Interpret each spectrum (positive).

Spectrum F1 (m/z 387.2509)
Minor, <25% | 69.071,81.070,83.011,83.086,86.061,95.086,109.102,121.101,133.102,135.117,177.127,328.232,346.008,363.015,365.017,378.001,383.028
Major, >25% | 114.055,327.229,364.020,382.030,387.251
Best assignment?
Small ions: 114.055 C5H8NO2+, 109.102 C8H13+, 95.086 C7H11+, 86.061 C4H8NO+, 83.086 C6H11+, 81.070 C6H9+, 69.071 C5H9+. No confident formula. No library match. tR 6.1 min.

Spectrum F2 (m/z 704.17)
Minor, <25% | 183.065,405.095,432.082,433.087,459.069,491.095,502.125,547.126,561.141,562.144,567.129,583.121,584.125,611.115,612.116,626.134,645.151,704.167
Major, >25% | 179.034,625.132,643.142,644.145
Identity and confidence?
C34H32NaO15+; most likely C34H32O15 as [M+Na]+. No structure assigned. The selected precursor is its M+1 isotope peak. tR 5.9 min.

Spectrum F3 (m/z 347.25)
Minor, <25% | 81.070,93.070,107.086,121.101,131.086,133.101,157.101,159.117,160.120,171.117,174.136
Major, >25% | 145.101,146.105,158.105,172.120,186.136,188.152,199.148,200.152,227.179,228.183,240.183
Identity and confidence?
Small ions: 171.117 C13H15+, 159.117 C12H15+, 157.101 C12H13+, 145.101 C11H13+, 131.086 C10H11+, 107.086 C8H11+, 93.070 C7H9+, 81.070 C6H9+. No confident formula. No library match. tR 6.0 min.

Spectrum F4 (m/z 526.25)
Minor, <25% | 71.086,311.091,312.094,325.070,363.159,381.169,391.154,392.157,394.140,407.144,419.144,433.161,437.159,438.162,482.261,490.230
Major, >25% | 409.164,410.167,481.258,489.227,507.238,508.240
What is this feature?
Small ions: 71.086 C5H11+. No confident formula. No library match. tR 6.1 min.

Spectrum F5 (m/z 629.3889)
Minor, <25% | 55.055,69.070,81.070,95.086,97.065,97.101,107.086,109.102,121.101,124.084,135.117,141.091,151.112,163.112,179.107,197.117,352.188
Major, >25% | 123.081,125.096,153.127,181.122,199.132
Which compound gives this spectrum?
Small ions: 163.112 C11H15O+, 125.096 C8H13O+, 123.081 C8H11O+, 109.102 C8H13+, 107.086 C8H11+, 97.101 C7H13+, 97.065 C6H9O+. No confident formula. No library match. tR 6.0 min.

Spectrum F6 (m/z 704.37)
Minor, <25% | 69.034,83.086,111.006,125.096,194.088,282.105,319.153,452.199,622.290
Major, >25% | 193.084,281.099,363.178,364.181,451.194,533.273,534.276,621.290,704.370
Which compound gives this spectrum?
C36H56NaO12+; most likely C36H56O12 as [M+Na]+. No structure assigned. The selected precursor is its M+1 isotope peak. tR 6.0 min.

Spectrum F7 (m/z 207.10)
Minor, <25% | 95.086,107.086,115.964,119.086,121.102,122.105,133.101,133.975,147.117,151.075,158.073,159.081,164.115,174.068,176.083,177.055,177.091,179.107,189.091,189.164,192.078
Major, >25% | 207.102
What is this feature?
Small ions: 147.117 C11H15+, 119.086 C9H11+, 107.086 C8H11+, 95.086 C7H11+. No confident formula. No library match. tR 6.0 min.

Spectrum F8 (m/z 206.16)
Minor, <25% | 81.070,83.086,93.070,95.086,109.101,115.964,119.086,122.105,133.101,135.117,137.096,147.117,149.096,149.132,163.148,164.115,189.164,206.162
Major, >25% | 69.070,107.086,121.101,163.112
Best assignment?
No confident formula. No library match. tR 6.0 min.

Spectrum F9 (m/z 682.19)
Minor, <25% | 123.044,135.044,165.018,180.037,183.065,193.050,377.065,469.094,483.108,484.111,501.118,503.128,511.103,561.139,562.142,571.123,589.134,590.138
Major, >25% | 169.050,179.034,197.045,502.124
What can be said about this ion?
Small ions: 123.044 C7H7O2+. No confident formula. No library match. tR 5.9 min.

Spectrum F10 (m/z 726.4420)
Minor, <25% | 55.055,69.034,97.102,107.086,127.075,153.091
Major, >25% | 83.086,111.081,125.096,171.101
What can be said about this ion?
Small ions: 125.096 C8H13O+, 111.081 C7H11O+, 83.086 C6H11+, 55.055 C4H7+. No confident formula. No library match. tR 6.0 min.

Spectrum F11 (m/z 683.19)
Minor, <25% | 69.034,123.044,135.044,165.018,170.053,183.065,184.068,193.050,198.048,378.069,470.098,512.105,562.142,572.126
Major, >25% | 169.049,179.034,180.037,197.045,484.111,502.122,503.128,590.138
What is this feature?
Small ions: 123.044 C7H7O2+, 69.034 C4H5O+. No confident formula. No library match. tR 5.9 min.

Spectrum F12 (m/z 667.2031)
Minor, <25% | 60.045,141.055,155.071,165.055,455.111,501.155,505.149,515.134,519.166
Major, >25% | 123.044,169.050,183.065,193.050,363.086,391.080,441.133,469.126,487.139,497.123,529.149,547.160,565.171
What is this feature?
Small ions: 155.071 C8H11O3+, 123.044 C7H7O2+, 60.045 C2H6NO+. No confident formula. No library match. tR 6.0 min.

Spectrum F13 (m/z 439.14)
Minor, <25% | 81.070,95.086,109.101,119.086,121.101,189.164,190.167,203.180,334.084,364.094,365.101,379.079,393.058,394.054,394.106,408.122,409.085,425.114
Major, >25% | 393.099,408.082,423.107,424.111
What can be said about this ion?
Small ions: 95.086 C7H11+. No confident formula. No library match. tR 5.9 min.

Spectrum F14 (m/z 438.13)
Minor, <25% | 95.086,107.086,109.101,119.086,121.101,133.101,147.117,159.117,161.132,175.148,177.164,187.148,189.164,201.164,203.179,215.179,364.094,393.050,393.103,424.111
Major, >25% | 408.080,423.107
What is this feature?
Small ions: 147.117 C11H15+, 119.086 C9H11+, 109.101 C8H13+, 107.086 C8H11+, 95.086 C7H11+. No confident formula. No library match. tR 5.9 min.

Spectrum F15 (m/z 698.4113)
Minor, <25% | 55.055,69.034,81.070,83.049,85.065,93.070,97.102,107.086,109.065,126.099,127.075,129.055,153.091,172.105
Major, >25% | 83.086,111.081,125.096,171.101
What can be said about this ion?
Small ions: 127.075 C7H11O2+, 125.096 C8H13O+, 111.081 C7H11O+, 97.102 C7H13+, 83.086 C6H11+, 55.055 C4H7+. No confident formula. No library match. tR 6.0 min.

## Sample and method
Sample origin: Euphorbiaceae
Mass spectrometer: Q-Exactive Plus
Preparation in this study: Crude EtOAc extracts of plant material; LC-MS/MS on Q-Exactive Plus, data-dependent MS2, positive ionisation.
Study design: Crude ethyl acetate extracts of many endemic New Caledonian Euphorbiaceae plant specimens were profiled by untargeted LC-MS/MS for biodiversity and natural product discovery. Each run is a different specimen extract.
Material: plant crude extract
Extract: ethyl acetate
Setting: New Caledonia
Method: Q-Exactive Plus, ddMS2, positive mode
Project: New Caledonian Euphorbiaceae part2
Repository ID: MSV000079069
